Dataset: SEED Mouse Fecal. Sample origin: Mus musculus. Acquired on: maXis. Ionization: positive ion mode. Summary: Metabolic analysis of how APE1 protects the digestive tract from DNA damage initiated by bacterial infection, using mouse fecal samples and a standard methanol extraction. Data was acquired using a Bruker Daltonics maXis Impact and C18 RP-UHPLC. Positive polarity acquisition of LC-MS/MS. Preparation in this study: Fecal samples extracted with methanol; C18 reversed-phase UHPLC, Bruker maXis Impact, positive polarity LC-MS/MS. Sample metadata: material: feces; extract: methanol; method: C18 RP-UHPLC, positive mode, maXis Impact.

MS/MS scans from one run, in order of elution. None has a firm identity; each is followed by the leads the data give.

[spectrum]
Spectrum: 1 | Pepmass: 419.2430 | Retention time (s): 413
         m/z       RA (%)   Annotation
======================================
    399.3266           15
    231.0988           16
    197.0802          100  C10H13O4+
    161.1329           18    C12H17+
    149.0957           16   C10H13O+
    147.1160           15    C11H15+
    135.1167           21    C10H15+
    123.1162           15     C9H15+
    107.0862           16     C8H11+
     95.0860           15     C7H11+
Interpretation: Tentative composition C24H35O6+. (p = 0.81)

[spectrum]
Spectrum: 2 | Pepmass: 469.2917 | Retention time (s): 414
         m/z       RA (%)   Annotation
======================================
    467.3169            3
    229.0456            6
    209.0779            5
    173.0200           11  C3H10O6P+
    156.0155            4
    155.0103          100   C3H8O5P+
    147.1183            4
    123.0430            6    C7H7O2+
    121.1031            4
     98.9840           43     H4O4P+
Interpretation: A weak lead: LPG O-16:1, C22H45O8P, [M+H]+. (p = 0.66)

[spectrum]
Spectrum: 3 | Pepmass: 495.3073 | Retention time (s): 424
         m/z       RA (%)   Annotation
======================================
    495.3054           16 C24H48O8P+ (precursor)
    229.0459            6  C6H14O7P+
    173.0197           12
    156.0137            4
    155.0105          100   C3H8O5P+
    137.0974            3
    123.0415            4
    121.0991            3
    109.1013            4     C8H13+
     98.9841           25     H4O4P+
Interpretation: C24H48O8P+; most likely C24H47O8P as [M+H]+. No structure assigned. (p = 0.94)

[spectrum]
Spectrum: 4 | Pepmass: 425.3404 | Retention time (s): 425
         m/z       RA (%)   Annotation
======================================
    423.2483           10
    193.0790            9
    175.1117            8   C12H15O+
    165.0887           12
    151.0748            8   C9H11O2+
    149.0954          100   C10H13O+
    123.0402           17
    121.1014            9     C9H13+
    109.1006           11     C8H13+
     95.0856            8     C7H11+
Interpretation: Tentative composition C29H45O2+. A better scan would help confirm this. (p = 0.86)

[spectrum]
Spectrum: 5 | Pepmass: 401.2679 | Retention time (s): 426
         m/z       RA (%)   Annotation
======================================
    206.1245            5
    205.1212           10  C13H17O2+
    192.1107            7
    191.1061           53  C12H15O2+
    177.0911           13  C11H13O2+
    152.0790           11
    151.0749          100   C9H11O2+
    135.1169            5    C10H15+
    123.1167            5     C9H15+
    123.0803            7    C8H11O+
Interpretation: [M+H]+ of C25H36O4; best candidate, uncertain: 11'-carboxy-gamma-tocotrienol, CC(=CCCC1(C)CCc2cc(O)c(C)c(C)c2O1)CCC=C(C)CCC(=O)O. Likely class: Prenol lipids. (p = 0.56).
Chance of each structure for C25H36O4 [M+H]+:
- 56% 11'-carboxy-gamma-tocotrienol, CC(=CCCC1(C)CCc2cc(O)c(C)c(C)c2O1)CCC=C(C)CCC(=O)O
- 44% other

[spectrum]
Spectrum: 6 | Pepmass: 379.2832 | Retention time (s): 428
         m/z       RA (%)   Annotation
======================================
    362.2776            7
    361.2712           13
    177.1241            6
    163.0776            9
    151.0746            6   C9H11O2+
    124.0467           10
    123.0815            9
    123.0434          100    C7H7O2+
    109.1048            6
     95.0866           10
Interpretation: The ion is C23H39O4+. A better scan would help confirm this. (p = 0.95)

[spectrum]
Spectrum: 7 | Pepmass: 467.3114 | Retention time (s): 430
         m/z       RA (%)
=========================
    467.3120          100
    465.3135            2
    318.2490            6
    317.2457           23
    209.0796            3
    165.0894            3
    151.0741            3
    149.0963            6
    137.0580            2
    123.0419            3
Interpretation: Low-mass fragments fit 149.0963 C10H13O+. Formula: undetermined. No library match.

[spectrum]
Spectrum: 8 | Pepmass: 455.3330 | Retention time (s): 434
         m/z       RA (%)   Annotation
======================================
    455.3340          100 C24H48NaO6+ (precursor)
    181.0821           10
    165.0939            4
    149.1311            5
    147.1153            7
    139.0726            5 C6H12NaO2+
    137.0562            7
    123.0806            5    C8H11O+
    121.1015            6     C9H13+
    115.0367           21  C3H8NaO3+
Interpretation: Tentative composition C24H48NaO6+. A better scan would help confirm this. (p = 0.76)

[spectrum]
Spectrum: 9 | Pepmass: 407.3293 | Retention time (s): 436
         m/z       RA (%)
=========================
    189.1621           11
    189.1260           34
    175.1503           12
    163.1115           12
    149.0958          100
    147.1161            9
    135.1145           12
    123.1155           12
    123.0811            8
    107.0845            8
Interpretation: Low-mass fragments fit 147.1161 C11H15+, 123.0811 C8H11O+, 107.0845 C8H11+. Formula: undetermined. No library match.

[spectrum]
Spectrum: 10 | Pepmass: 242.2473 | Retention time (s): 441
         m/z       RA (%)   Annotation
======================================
    242.2479          100 C15H32NO+ (precursor)
    163.1119            5
    145.1011            5
    144.1391            5 C8H18NO+ (C7H14 lost)
    123.0794            6
    107.0835            5
    102.0920           18   C5H12NO+
     95.0847            8     C7H11+
     91.0520            7
     88.0756            6   C4H10NO+
Interpretation: Tentative composition C15H32NO+. (p = 0.83).
Chance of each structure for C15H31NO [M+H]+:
- 31% N-tridecylacetamide, CCCCCCCCCCCCCNC(C)=O
- 7% N-heptyloctanamide, CCCCCCCNC(=O)CCCCCCC
- 5% 6-Acetamidotridecane, CCCCCCCC(CCCCC)NC(C)=O
- 57% other

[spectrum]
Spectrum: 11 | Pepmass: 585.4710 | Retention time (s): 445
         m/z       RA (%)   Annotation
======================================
    297.2415           23  C18H33O3+
    280.2354           30
    279.2315          100  C18H31O2+
    261.2206           30   C18H29O+
    253.2159           11  C16H29O2+
    235.2068           10   C16H27O+
    135.1168           12    C10H15+
    123.1163           12     C9H15+
    109.1003           10     C8H13+
     95.0850           11     C7H11+
Interpretation: Tentative composition C34H65O7+.

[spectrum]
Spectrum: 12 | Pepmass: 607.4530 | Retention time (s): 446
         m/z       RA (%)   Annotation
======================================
    607.4549          100 C34H64NaO7+ (precursor)
    605.3967            5
    338.2368            6
    337.2341           33 C18H34NaO4+
    211.0939            6 C9H16NaO4+
    197.0781            8 C8H14NaO4+
    181.0821            6
    169.0857            5   C9H13O3+
    137.0558            7
    123.0419           14  C5H8NaO2+
Interpretation: Tentative composition C34H64NaO7+. A better scan would help confirm this. (p = 0.75)

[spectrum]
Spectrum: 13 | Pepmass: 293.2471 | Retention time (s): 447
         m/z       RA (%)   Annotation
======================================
    135.1167           17    C10H15+
    131.0850           16    C10H11+
    121.1005           21     C9H13+
    109.1009           40     C8H13+
    107.0852           20     C8H11+
     95.0851          100     C7H11+
     93.0695           18      C7H9+
     81.0699           85      C6H9+
     79.0540           24      C6H7+
     67.0543           31      C5H7+
Interpretation: A weak lead: FA 18:3 methyl ester, C19H32O2, [M+H]+. (p = 0.83)

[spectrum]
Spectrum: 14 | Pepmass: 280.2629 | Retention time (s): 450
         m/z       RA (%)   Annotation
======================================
    147.1155           28
    133.1006           38    C10H13+
    121.1005           27     C9H13+
    119.0848           31     C9H11+
    109.1009           68     C8H13+
    107.0855           29     C8H11+
     95.0853          100     C7H11+
     93.0694           32      C7H9+
     83.0853           34     C6H11+
     81.0699           68      C6H9+
Interpretation: A weak lead: FA 18:2 amide, C18H33NO, [M+H]+. (p = 0.66)

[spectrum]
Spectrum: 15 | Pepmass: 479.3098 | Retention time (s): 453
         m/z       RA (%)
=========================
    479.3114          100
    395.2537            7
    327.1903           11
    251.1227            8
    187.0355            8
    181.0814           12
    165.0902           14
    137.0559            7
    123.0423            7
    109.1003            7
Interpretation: Low-mass fragments fit 109.1003 C8H13+. Formula: undetermined. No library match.

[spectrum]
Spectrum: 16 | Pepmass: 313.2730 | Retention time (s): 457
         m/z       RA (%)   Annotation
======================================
    149.1317           47    C11H17+
    147.1163           50    C11H15+
    135.1167           46    C10H15+
    133.1015           51    C10H13+
    121.1005           59     C9H13+
    109.1014           57     C8H13+
    107.0852           52     C8H11+
     97.1006           44     C7H13+
     95.0855          100     C7H11+
     81.0699           67      C6H9+
Interpretation: C19H37O3+; most likely C19H36O3 as [M+H]+. No structure assigned. (p = 0.79)

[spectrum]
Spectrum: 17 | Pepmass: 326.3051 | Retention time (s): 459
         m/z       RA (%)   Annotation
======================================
    309.2800           66 C20H37O2+ (NH3 lost)
    308.2942          100 C20H38NO+ (H2O lost)
    135.1165           32    C10H15+
    121.1012           46     C9H13+
    109.1006           35     C8H13+
    107.0855           26     C8H11+
     95.0857           36     C7H11+
     93.0682           32
     83.0860           38     C6H11+
     81.0682           26
Interpretation: A weak lead: NAE 18:1, C20H39NO2, [M+H]+. (p = 0.50)

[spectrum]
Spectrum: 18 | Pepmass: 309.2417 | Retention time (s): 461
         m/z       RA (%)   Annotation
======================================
    277.2144           43
    165.1262           34
    151.1105          100
    133.1013           52    C10H13+
    109.1014           44     C8H13+
    107.0850           34     C8H11+
    105.0699           29      C8H9+
     93.0696           45      C7H9+
     91.0538           42      C7H7+
     81.0692           33      C6H9+
Interpretation: The ion is C19H33O3+. (p = 0.94)

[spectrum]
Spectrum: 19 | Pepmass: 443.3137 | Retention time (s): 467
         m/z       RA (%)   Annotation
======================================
    206.1249            5
    205.1222           25  C13H17O2+
    192.1089            6
    191.1057           37  C12H15O2+
    177.0906            8  C11H13O2+
    165.0907            6  C10H13O2+
    152.0778           10
    151.0749          100   C9H11O2+
    149.0961           12   C10H13O+
    123.0804            5    C8H11O+
Interpretation: Tentatively CC(=CCCC1(C)CCc2c(C)c(O)cc(C)c2O1)CCC=C(C)CCCC(C)C(=O)O or a related isomer (C28H42O4, [M+H]+). (p = 0.52).
Chance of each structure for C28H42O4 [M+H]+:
- 8% CC(=CCCC1(C)CCc2c(C)c(O)cc(C)c2O1)CCC=C(C)CCCC(C)C(=O)O
- 8% COc1cc(C)c2c(c1)CCC(C)(CCC=C(C)CCC=C(C)CCCC(C)C(=O)O)O2
- 7% CC(=CCCC1(C)CCc2cc(O)c(C)c(C)c2O1)CCC=C(C)CCCC(C)C(=O)O (in silico)
- 4% COC(=O)C(C)CCCC(C)=CCCC(C)=CCCC1(C)CCc2cc(O)cc(C)c2O1
- 73% other

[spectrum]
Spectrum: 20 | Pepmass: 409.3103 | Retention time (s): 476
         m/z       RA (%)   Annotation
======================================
    223.0937            8
    209.0780           14
    189.1279           56   C13H17O+
    175.1106            9
    151.0751           23   C9H11O2+
    149.0955          100   C10H13O+
    123.0800            8    C8H11O+
    121.0998           12
    109.1013           10     C8H13+
    107.0851            9     C8H11+
Interpretation: Tentative composition C28H41O2+. (p = 0.80)

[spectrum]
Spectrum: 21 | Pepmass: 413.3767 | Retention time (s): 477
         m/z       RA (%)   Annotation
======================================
    255.1197            6
    223.0944            5
    209.0783           10
    190.1313            7
    189.1266           41   C13H17O+
    175.1118            8   C12H15O+
    151.0748            9
    150.0991           14
    149.0956          100   C10H13O+
    123.0420            9
Interpretation: [M+H-H2O]+ of C29H50O2; probably alpha-Tocopherol, Cc1c(C)c2c(c(C)c1O)CCC(C)(CCCC(C)CCCC(C)CCCC(C)C)O2 or a near isomer. A better scan would help confirm this. (p = 0.87).
Chance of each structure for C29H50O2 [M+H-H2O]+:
- 87% alpha-Tocopherol, Cc1c(C)c2c(c(C)c1O)CCC(C)(CCCC(C)CCCC(C)CCCC(C)C)O2
- 13% other

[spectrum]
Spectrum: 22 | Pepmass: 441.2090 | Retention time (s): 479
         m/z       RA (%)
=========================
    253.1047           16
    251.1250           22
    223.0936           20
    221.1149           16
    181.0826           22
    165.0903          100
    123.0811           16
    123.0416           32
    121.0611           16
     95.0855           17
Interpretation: Low-mass fragments fit 123.0811 C8H11O+, 95.0855 C7H11+. Formula: undetermined. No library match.

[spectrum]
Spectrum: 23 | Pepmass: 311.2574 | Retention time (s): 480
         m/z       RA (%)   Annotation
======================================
    147.1166          100    C11H15+
    135.1167           21    C10H15+
    121.1011           26     C9H13+
    119.0844           21
    109.1004           23     C8H13+
    107.0843           24
    105.0693           23      C8H9+
     99.0809           28    C6H11O+
     95.0856           32     C7H11+
     81.0696           25      C6H9+
Interpretation: A weak lead: FA 18:2;O methyl ester, C19H34O3, [M+H]+. (p = 0.51)

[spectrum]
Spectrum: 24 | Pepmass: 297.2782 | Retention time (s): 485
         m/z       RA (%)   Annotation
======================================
    135.1167          100    C10H15+
    121.1002           97     C9H13+
    109.1010           47     C8H13+
    107.0847           70     C8H11+
     97.1011           57     C7H13+
     97.0645           60     C6H9O+
     95.0851           72     C7H11+
     93.0693           64      C7H9+
     83.0855           57     C6H11+
     69.0705           42      C5H9+
Interpretation: C19H37O2+; most likely C19H36O2 as [M+H]+. No structure assigned. Likely class: Fatty Acyls. (p = 0.81)

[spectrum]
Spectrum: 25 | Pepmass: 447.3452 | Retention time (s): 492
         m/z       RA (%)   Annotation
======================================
    447.3449          100 C26H48NaO4+ (precursor)
    251.1279           20
    237.1095           15 C11H18NaO4+
    223.0962           12
    209.0792           18 C9H14NaO4+
    205.1219           16  C13H17O2+
    195.0656           14
    177.0917           13  C11H13O2+
    165.0906           55  C10H13O2+
    149.0952           28   C10H13O+
Interpretation: Tentative composition C26H48NaO4+. A better scan would help confirm this. (p = 0.83).
Chance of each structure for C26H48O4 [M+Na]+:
- 17% DINCH, CC(C)CCCCCCOC(=O)C1CCCCC1C(=O)OCCCCCCC(C)C
- 83% other

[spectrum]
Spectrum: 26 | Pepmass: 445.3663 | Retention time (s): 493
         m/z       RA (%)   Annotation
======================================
    205.1207           27
    203.1059           13  C13H15O2+
    191.1055           14  C12H15O2+
    177.0888           13
    166.0954           14
    165.0902          100  C10H13O2+
    163.1111           13   C11H15O+
    151.0744           13   C9H11O2+
    149.0962           13   C10H13O+
    137.0946           11
Interpretation: Tentative composition C29H49O3+. Likely class: Prenol lipids. (p = 0.86)

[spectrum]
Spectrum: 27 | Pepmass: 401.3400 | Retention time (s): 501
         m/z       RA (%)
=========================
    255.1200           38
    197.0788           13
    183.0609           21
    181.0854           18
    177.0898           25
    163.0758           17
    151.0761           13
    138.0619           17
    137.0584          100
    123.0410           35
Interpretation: Tentative composition C27H45O2+. A better scan would help confirm this. Much of the strong signal is not assigned to this ion.

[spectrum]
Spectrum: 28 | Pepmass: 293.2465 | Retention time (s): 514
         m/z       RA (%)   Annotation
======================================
    237.1082           18
    123.1169           22     C9H15+
    121.1009           19     C9H13+
    119.0852           17     C9H11+
    109.1003           55     C8H13+
    107.0859           23     C8H11+
     95.0853          100     C7H11+
     93.0701           21      C7H9+
     81.0701           76      C6H9+
     67.0556           35
Interpretation: A weak lead: FA 18:3 methyl ester, C19H32O2, [M+H]+. (p = 0.82)

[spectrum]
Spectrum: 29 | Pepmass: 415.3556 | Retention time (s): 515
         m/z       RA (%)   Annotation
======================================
    255.1218            3
    209.0763            4
    205.1212            6  C13H17O2+
    192.1083            5
    191.1060           28  C12H15O2+
    177.0897            8
    152.0794           11
    151.0745          100   C9H11O2+
    123.0806            6    C8H11O+
    109.1001            3
Interpretation: Tentative composition C28H47O2+. Likely class: Prenol lipids. (p = 0.87).
Chance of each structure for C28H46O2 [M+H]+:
- 28% CC(C)=CCCC(C)CCCC(C)CCCC1(C)CCc2cc(O)c(C)c(C)c2O1
- 13% CC(C)=CCCC(C)CCCC(C)CCCC1(C)CCc2c(C)c(O)cc(C)c2O1
- 59% other

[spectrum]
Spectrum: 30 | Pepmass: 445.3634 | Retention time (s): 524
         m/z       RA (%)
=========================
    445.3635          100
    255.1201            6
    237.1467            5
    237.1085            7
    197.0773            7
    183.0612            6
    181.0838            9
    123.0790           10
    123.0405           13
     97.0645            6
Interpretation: Formula: undetermined. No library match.

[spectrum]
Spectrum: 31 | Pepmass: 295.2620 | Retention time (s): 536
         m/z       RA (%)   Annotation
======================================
    147.1170           51    C11H15+
    133.0999           72
    121.0996           51
    119.0848           82     C9H11+
    109.0996           45
    107.0840           56
    105.0705           59      C8H9+
     95.0845          100     C7H11+
     93.0693           49      C7H9+
     81.0695           69      C6H9+
Interpretation: C19H35O2+; most likely C19H34O2 as [M+H]+. No structure assigned. Likely class: Fatty Acyls. (p = 0.82)

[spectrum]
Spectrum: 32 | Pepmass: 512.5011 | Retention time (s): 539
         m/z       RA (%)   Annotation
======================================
    512.5020           80 C32H66NO3+ (precursor)
    284.2662           17
    283.2615          100  C18H35O2+
    257.2643           21
    256.2626           94  C16H34NO+
    209.0773           11
    195.0972           11
    193.0839            9
    123.0796           10    C8H11O+
    123.0412           16
Interpretation: Tentative composition C32H66NO3+. A better scan would help confirm this. (p = 0.71)

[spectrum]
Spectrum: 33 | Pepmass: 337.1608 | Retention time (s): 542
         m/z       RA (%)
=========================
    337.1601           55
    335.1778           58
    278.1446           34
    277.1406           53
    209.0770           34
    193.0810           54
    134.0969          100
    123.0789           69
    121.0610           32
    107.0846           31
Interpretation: Neutral losses: C2H4O2 to 277.1406. Low-mass fragments fit 134.0969 C9H12N+, 107.0846 C8H11+. Formula: undetermined. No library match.

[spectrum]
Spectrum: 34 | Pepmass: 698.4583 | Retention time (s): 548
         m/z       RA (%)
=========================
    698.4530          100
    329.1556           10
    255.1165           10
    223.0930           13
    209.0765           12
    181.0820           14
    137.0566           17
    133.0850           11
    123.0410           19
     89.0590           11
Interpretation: Low-mass fragments fit 89.0590 C4H9O2+. Often a marker: 89.0590 (polyethylene glycol unit); isomers are possible. Formula: undetermined. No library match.
